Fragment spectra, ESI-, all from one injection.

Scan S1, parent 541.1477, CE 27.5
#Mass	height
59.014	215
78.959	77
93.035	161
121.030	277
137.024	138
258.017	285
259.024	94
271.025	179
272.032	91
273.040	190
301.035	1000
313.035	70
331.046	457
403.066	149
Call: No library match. No confident formula. Small ions: 93.035 C6H5O-, 59.014 C2H3O2-. Often a marker: 93.035 (phenolate); isomers are possible.

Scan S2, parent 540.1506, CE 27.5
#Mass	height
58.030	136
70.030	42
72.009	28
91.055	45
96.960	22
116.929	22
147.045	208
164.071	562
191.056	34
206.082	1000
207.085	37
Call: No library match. Candidate ion formulas, none certain: C19H30N3O13S- (91% of fragment height). Small ions: 58.030 C2H4NO-.

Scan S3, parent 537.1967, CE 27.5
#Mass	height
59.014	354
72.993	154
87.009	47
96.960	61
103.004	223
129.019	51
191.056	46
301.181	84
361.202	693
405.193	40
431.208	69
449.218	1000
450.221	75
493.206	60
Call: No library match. No confident formula. Small ions: 103.004 C3H3O4-, 72.993 C2HO3-, 59.014 C2H3O2-.

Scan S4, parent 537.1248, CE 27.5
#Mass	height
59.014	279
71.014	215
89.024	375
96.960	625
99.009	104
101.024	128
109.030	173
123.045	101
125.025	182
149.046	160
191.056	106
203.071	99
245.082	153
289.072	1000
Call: Ion C24H25O14-, likely [M-H]- of C24H26O14; structure open. Confidence 0.83.
Peak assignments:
  289.072 C15H13O6-
  245.082 C14H13O4-
  203.071 C12H11O3-
  191.056 C7H11O6-
  149.046 C5H9O5-
  125.025 C6H5O3-
  123.045 C7H7O2-
  109.030 C6H5O2-
  101.024 C4H5O3-
  99.009 C4H3O3-
  89.024 C3H5O3-
  71.014 C3H3O2-
  59.014 C2H3O2-
Chance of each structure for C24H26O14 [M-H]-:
  O=C(O)CC(=O)OCC1OC(Oc2cc(O)c3c(c2)OC(c2ccc(O)c(O)c2)C(O)C3)C(O)C(O)C1O (in silico): 8%
  O=C(O)CC(=O)OCC1OC(Oc2cc(O)cc3c2CC(O)C(c2ccc(O)c(O)c2)O3)C(O)C(O)C1O (in silico): 3%
  something else: 89%

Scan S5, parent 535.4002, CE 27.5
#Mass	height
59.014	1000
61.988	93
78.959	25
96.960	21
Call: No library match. Candidate ion formulas, none certain: C32H55O6- (51% of fragment height). Small ions: 59.014 C2H3O2-.

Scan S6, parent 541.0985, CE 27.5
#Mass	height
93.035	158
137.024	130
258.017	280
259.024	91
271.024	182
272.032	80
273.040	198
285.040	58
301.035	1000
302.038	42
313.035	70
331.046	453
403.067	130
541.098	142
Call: [M-H]- of C26H22O13; a weak lead is O=C(OC1C(O)C(CO)OC(c2c(O)cc3oc4cc(O)c(O)cc4c(=O)c3c2O)C1O)c1ccc(O)cc1 or something close to it. Likely class: Benzopyrans. Confidence 0.51.
Peak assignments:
  541.098 precursor
  403.067 C19H15O10- loss of C7H6O3
  331.046 C16H11O8-
  313.035 C16H9O7-
  301.035 C15H9O7-
  285.040 C15H9O6-
  273.040 C14H9O6-
  137.024 C7H5O3-
  93.035 C6H5O-

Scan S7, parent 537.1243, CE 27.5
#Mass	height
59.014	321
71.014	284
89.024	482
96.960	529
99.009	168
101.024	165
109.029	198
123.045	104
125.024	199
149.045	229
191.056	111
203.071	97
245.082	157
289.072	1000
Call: Ion C24H25O14-, likely [M-H]- of C24H26O14; structure open. Confidence 0.83.
Peak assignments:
  289.072 C15H13O6-
  245.082 C14H13O4-
  203.071 C12H11O3-
  191.056 C7H11O6-
  149.045 C5H9O5-
  125.024 C6H5O3-
  123.045 C7H7O2-
  109.029 C6H5O2-
  101.024 C4H5O3-
  99.009 C4H3O3-
  89.024 C3H5O3-
  71.014 C3H3O2-
  59.014 C2H3O2-
Chance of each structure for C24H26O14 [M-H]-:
  O=C(O)CC(=O)OCC1OC(Oc2cc(O)c3c(c2)OC(c2ccc(O)c(O)c2)C(O)C3)C(O)C(O)C1O (in silico): 8%
  O=C(O)CC(=O)OCC1OC(Oc2cc(O)cc3c2CC(O)C(c2ccc(O)c(O)c2)O3)C(O)C(O)C1O (in silico): 3%
  something else: 89%

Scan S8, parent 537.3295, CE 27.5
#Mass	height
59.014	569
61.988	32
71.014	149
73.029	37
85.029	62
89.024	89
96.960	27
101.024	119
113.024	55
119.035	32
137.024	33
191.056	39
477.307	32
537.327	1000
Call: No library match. Candidate ion formulas, none certain: C26H49O11- (89% of fragment height); C27H45N4O7- (92% of fragment height). Small ions: 137.024 C7H5O3-, 119.035 C4H7O4-, 113.024 C5H5O3-, 101.024 C4H5O3-, 89.024 C3H5O3-, 85.029 C4H5O2-, 73.029 C3H5O2-, 71.014 C3H3O2-, 59.014 C2H3O2-. Often a marker: 89.024 (lactate); isomers are possible.

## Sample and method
Source given for the study: Coffea arabica
Mass spectrometer: Q Exactive
Dataset: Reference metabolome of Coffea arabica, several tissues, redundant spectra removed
